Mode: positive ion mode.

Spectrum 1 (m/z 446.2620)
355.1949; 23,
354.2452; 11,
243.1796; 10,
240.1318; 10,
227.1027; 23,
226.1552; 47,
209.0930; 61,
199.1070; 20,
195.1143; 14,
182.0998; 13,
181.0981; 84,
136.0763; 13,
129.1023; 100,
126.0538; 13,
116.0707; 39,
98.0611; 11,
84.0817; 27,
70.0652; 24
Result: Low-mass fragments fit 129.1023 C6H13N2O+, 116.0707 C5H10NO2+, 70.0652 C4H8N+. Formula: undetermined. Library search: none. Elutes at 3.5 min.

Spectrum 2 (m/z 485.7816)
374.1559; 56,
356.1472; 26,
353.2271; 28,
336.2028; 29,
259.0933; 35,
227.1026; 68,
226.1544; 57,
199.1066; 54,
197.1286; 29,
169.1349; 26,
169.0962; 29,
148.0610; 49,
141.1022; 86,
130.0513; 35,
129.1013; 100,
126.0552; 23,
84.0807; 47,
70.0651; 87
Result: Low-mass fragments fit 141.1022 C7H13N2O+, 126.0552 C6H8NO2+, 84.0807 C5H10N+, 70.0651 C4H8N+. Formula: undetermined. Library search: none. Elutes at 3.6 min.

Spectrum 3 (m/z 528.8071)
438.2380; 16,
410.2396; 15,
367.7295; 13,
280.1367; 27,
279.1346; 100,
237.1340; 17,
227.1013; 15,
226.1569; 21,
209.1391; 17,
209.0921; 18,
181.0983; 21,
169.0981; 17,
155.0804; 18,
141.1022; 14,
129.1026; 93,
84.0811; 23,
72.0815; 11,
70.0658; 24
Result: Low-mass fragments fit 141.1022 C7H13N2O+, 129.1026 C6H13N2O+, 84.0811 C5H10N+. Formula: undetermined. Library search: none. Elutes at 3.6 min.

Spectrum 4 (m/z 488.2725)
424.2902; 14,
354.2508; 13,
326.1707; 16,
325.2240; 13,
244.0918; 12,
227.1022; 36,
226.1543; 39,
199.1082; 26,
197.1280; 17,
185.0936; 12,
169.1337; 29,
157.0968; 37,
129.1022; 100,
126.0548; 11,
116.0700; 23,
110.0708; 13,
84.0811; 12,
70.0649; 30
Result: Ion C21H38N5O8+, likely [M+H]+ of C21H37N5O8; structure open. This scan alone may not settle the call. Elutes at 3.6 min.
Peak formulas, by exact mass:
  326.1707 C15H24N3O5+ loss of C6H14N2O3
  325.2240 C16H29N4O3+ loss of C5H9NO5
  244.0918 C9H14N3O5+
  227.1022 C10H15N2O4+
  226.1543 C11H20N3O2+
  199.1082 C9H15N2O3+
  197.1280 C10H17N2O2+
  169.1337 C9H17N2O+
  157.0968 C7H13N2O2+
  129.1022 C6H13N2O+
  126.0548 C6H8NO2+
  116.0700 C5H10NO2+
  110.0708 C5H8N3+
  84.0811 C5H10N+
  70.0649 C4H8N+

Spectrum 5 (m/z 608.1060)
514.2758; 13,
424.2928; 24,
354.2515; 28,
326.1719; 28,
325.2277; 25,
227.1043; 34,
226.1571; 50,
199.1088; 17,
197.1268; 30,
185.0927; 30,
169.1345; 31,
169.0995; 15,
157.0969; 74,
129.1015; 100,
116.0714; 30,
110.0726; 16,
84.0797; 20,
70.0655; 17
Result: Low-mass fragments fit 157.0969 C7H13N2O2+, 70.0655 C4H8N+. Formula: undetermined. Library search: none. Elutes at 3.7 min.

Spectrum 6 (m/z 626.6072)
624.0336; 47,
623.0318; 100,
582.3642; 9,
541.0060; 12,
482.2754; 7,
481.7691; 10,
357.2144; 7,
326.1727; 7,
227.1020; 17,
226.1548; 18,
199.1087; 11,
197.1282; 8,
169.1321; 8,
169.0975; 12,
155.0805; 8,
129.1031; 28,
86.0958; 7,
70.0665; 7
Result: Low-mass fragments fit 169.0975 C8H13N2O2+, 86.0958 C5H12N+. Formula: undetermined. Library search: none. Elutes at 3.7 min.

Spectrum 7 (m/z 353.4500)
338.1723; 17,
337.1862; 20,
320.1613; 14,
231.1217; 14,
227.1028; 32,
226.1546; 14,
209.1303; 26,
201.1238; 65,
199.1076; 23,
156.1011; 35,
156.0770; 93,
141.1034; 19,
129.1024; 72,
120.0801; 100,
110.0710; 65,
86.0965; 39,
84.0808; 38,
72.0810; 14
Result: Low-mass fragments fit 129.1024 C6H13N2O+, 120.0801 C8H10N+, 110.0710 C5H8N3+, 86.0965 C5H12N+, 84.0808 C5H10N+, 72.0810 C4H10N+. Formula: undetermined. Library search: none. Elutes at 3.7 min.

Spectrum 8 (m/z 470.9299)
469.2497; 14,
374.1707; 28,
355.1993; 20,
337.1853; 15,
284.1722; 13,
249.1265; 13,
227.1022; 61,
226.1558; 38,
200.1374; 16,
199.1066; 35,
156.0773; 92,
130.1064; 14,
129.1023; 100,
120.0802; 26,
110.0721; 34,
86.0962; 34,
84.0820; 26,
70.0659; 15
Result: Low-mass fragments fit 129.1023 C6H13N2O+, 120.0802 C8H10N+, 86.0962 C5H12N+. Formula: undetermined. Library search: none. Elutes at 3.7 min.

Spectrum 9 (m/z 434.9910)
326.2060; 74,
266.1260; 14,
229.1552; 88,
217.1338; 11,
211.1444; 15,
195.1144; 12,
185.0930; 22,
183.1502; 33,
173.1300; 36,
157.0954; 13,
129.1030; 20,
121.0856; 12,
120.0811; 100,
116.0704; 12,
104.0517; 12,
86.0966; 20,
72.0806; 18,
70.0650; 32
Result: Low-mass fragments fit 120.0811 C8H10N+, 116.0704 C5H10NO2+, 86.0966 C5H12N+, 72.0806 C4H10N+, 70.0650 C4H8N+. Formula: undetermined. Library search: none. Elutes at 3.8 min.

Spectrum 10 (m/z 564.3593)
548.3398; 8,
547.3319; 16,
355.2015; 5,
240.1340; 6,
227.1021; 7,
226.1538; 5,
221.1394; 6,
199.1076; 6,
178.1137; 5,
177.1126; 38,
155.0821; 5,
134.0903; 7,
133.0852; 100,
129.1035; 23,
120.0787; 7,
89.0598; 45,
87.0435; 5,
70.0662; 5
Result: Likely dodecaethylene glycol, OCCOCCOCCOCCOCCOCCOCCOCCOCCOCCOCCOCCO (C24H50O13, [M+NH4]+). Elutes at 3.8 min.
Candidates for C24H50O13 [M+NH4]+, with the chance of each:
  0.74 dodecaethylene glycol, OCCOCCOCCOCCOCCOCCOCCOCCOCCOCCOCCOCCO
  0.26 something else
Peak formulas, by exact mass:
  547.3319 C24H51O13+ loss of NH3
  177.1126 C8H17O4+
  133.0852 C6H13O3+
  89.0598 C4H9O2+
  87.0435 C4H7O2+

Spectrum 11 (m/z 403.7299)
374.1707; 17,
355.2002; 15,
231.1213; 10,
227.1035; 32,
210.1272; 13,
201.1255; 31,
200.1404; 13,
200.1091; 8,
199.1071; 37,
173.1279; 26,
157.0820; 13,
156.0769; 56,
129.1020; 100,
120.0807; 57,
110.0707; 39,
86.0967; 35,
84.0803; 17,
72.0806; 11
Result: Low-mass fragments fit 156.0769 C6H10N3O2+, 129.1020 C6H13N2O+, 120.0807 C8H10N+, 110.0707 C5H8N3+, 86.0967 C5H12N+, 84.0803 C5H10N+, 72.0806 C4H10N+. Formula: undetermined. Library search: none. Elutes at 3.9 min.

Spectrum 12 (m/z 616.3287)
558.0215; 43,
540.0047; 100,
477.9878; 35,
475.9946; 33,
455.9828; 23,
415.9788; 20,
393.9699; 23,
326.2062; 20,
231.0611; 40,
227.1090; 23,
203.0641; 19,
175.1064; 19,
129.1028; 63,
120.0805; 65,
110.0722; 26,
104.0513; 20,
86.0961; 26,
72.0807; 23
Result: Low-mass fragments fit 120.0805 C8H10N+, 86.0961 C5H12N+, 72.0807 C4H10N+. Formula: undetermined. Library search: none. Elutes at 3.9 min.

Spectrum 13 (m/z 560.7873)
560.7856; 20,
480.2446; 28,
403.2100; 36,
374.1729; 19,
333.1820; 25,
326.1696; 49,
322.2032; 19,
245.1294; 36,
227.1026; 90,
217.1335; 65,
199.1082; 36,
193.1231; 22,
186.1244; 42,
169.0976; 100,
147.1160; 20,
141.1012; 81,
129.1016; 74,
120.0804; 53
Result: Low-mass fragments fit 169.0976 C8H13N2O2+, 120.0804 C8H10N+. Formula: undetermined. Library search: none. Elutes at 4.1 min.

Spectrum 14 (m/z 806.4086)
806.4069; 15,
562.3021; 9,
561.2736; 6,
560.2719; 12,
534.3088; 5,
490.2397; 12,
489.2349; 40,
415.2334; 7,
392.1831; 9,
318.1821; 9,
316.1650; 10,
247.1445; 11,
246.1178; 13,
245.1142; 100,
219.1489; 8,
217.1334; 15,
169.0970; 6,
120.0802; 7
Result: [M+H]+ of C41H55N7O10; a weak lead is CC(NC(=O)C(NC(=O)C(N)Cc1ccccc1)C(C)C)C(=O)N1CCCC1C(=O)NC(Cc1ccccc1)C(=O)N1CCCC1C(=O)NC(CCC(=O)O)C(=O)O or something close to it. Class: Carboxylic acids and derivatives. Elutes at 4.2 min.
Candidates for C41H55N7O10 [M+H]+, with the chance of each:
  0.60 CC(NC(=O)C(NC(=O)C(N)Cc1ccccc1)C(C)C)C(=O)N1CCCC1C(=O)NC(Cc1ccccc1)C(=O)N1CCCC1C(=O)NC(CCC(=O)O)C(=O)O
  0.40 something else
Peak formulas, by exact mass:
  806.4069 precursor
  560.2719 C27H38N5O8+
  489.2349 C24H33N4O7+
  392.1831 C20H22N7O2+
  316.1650 C17H22N3O3+
  247.1445 C14H19N2O2+
  245.1142 C11H13N6O+
  219.1489 C13H19N2O+
  217.1334 C13H17N2O+
  169.0970 C8H13N2O2+
  120.0802 C8H10N+

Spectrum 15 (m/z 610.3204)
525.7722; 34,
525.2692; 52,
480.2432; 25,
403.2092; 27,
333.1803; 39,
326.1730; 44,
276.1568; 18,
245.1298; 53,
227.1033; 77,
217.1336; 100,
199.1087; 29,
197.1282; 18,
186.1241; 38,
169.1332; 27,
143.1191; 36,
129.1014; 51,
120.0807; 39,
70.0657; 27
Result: Low-mass fragments fit 169.1332 C9H17N2O+, 120.0807 C8H10N+, 70.0657 C4H8N+. Formula: undetermined. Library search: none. Elutes at 4.2 min.

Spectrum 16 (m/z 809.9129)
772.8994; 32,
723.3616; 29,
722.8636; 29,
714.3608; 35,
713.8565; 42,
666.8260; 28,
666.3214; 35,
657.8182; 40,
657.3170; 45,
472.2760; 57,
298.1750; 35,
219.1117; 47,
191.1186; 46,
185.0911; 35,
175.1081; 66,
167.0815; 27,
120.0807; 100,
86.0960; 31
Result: Low-mass fragments fit 167.0815 C8H11N2O2+, 120.0807 C8H10N+, 86.0960 C5H12N+. Formula: undetermined. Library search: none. Elutes at 4.3 min.

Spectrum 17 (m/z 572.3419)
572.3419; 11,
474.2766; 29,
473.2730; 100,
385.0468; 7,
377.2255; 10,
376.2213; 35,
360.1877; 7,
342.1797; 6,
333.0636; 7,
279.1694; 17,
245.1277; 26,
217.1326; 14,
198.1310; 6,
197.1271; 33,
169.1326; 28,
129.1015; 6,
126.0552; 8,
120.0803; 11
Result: The ion is C30H46N5O6+. Elutes at 4.4 min.
Peak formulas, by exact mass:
  572.3419 precursor
  376.2213 C20H30N3O4+ loss of C10H16N2O2
  360.1877 C14H26N5O6+
  342.1797 C19H24N3O3+
  279.1694 C15H23N2O3+
  245.1277 C14H17N2O2+
  217.1326 C13H17N2O+
  197.1271 C8H15N5O+•
  169.1326 C9H17N2O+
  129.1015 C6H13N2O+
  126.0552 C6H8NO2+
  120.0803 C8H10N+

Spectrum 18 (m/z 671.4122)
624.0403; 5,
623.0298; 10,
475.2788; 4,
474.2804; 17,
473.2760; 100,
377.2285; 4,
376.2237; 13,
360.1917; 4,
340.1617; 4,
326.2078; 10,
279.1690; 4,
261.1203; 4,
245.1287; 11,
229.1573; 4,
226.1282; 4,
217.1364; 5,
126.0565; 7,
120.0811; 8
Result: [M+H]+ of C35H54N6O7; a weak lead is CC(C)CC(NC(=O)C(Cc1ccccc1)NC(=O)C1CCCN1C(=O)C1CCCN1C(=O)C(NC(=O)C(N)C(C)C)C(C)C)C(=O)O or something close to it. Class: Polypeptides. Elutes at 4.6 min.
Candidates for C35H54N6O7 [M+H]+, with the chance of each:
  0.55 CC(C)CC(NC(=O)C(Cc1ccccc1)NC(=O)C1CCCN1C(=O)C1CCCN1C(=O)C(NC(=O)C(N)C(C)C)C(C)C)C(=O)O
  0.05 CCC(C)C(NC(=O)C(Cc1ccccc1)NC(=O)C1CCCN1C(=O)C1CCCN1C(=O)C(NC(=O)C(N)C(C)C)C(C)C)C(=O)O (in silico)
  0.40 something else
Peak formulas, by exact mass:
  473.2760 C25H37N4O5+ loss of C10H18N2O2
  376.2237 C20H30N3O4+
  360.1917 C19H26N3O4+
  326.2078 C16H28N3O4+
  245.1287 C14H17N2O2+
  120.0811 C8H10N+

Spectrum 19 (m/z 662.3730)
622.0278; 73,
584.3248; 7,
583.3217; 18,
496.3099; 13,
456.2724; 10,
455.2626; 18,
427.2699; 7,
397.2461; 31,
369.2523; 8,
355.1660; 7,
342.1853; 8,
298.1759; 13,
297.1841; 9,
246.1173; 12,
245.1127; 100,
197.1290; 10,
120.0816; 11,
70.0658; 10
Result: Formula: undetermined. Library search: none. Elutes at 4.7 min.

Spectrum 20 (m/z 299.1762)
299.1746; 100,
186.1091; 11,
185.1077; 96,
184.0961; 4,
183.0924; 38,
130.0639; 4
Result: Best ion formula, uncertain: C18H23N2O2+. Elutes at 4.7 min.
Peak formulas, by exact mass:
  299.1746 precursor
  185.1077 C12H13N2+ loss of C6H10O2
  183.0924 C12H11N2+ loss of C6H12O2

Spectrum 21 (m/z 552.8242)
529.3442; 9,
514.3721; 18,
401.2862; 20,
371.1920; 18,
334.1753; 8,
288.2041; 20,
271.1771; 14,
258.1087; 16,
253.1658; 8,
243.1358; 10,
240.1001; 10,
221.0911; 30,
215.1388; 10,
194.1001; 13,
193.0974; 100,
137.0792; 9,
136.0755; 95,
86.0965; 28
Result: Low-mass fragments fit 136.0755 C8H10NO+, 86.0965 C5H12N+. Formula: undetermined. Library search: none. Elutes at 4.8 min.

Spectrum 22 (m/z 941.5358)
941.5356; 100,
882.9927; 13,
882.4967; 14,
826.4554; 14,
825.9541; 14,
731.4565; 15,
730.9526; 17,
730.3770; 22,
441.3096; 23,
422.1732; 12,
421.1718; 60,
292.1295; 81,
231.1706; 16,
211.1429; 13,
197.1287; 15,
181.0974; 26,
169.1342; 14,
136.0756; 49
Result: Low-mass fragments fit 136.0756 C8H10NO+. Formula: undetermined. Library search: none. Elutes at 4.9 min.

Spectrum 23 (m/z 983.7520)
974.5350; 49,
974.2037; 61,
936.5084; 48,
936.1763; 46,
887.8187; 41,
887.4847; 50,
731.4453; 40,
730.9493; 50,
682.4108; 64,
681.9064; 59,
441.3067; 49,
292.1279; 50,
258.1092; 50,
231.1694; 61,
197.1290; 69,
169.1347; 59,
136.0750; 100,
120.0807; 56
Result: Low-mass fragments fit 120.0807 C8H10N+. Formula: undetermined. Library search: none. Elutes at 5.2 min.

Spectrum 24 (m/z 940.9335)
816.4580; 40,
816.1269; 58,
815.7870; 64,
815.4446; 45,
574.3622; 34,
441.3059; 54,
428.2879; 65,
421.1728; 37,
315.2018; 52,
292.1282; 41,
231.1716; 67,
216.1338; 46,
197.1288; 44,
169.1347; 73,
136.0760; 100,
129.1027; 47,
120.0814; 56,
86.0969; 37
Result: Low-mass fragments fit 136.0760 C8H10NO+, 129.1027 C6H13N2O+, 86.0969 C5H12N+. Formula: undetermined. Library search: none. Elutes at 5.2 min.

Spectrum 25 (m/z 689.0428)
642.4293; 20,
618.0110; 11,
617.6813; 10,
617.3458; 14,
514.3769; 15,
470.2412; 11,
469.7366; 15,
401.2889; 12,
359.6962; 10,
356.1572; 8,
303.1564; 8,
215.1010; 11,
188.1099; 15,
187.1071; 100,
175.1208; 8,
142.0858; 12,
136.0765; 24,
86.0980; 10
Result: Low-mass fragments fit 142.0858 C7H12NO2+. Formula: undetermined. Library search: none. Elutes at 5.3 min.

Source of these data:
Source given for the study: food metagenome
Mass spectrometer: maXis
Study design: Untargeted metabolomics of a plate of diverse complex foods from the Global FoodOmics project, extracted with ethanol. The runs cover many different foods with no controlled comparison, plus solvent blanks and a standard mix.
Preparation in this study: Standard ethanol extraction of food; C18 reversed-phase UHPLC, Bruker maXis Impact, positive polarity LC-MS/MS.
Extract: ethanol
Method: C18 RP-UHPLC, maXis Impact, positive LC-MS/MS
Material: Bagel
Project: GFOP - Food - Plate13 complex
Keywords: Global FoodOmics, GFOP, food, complex foods, metabolome, microbiome
